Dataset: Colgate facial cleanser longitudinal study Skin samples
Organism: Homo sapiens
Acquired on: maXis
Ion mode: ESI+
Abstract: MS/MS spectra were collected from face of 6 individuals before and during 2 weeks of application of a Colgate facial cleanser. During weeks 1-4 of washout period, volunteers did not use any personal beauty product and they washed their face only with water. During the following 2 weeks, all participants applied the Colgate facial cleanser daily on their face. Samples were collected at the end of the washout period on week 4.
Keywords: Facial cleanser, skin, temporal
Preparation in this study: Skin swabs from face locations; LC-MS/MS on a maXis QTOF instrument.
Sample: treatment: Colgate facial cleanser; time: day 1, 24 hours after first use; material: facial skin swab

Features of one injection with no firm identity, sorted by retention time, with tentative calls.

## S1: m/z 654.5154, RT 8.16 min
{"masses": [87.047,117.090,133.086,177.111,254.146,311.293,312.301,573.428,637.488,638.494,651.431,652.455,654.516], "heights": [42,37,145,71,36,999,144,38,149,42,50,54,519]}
[M+NH4]+ of C34H68O10; a weak lead is CCCCCCCCCCCCCCCCCC(=O)OCCOCCOCCOCCOCCOCCOCCOCCO or something close to it. Class: Fatty Acyls.
Possible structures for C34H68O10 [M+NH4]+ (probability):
  0.52 CCCCCCCCCCCCCCCCCC(=O)OCCOCCOCCOCCOCCOCCOCCOCCO
  0.06 CC(C)CCCCCCCCCCCCCCC(=O)OCCOCCOCCOCCOCCOCCOCCOCCO
  0.42 other
Annotated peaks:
  m/z 311.293 C20H39O2+
  m/z 637.488 C34H69O10+
  m/z 654.516 C34H72NO10+ precursor

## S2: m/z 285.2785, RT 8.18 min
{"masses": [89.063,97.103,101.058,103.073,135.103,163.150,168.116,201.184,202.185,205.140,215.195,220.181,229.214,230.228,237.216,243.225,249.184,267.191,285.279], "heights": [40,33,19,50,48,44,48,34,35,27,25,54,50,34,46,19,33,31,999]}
Likely formula C18H36O2 ([M+H]+, ion C18H37O2+).

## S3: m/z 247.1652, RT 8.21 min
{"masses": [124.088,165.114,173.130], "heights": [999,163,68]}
Tentative composition C12H19N6+. This scan alone may not settle the call.
Annotated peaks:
  m/z 124.088 C6H10N3+
  m/z 165.114 C8H13N4+
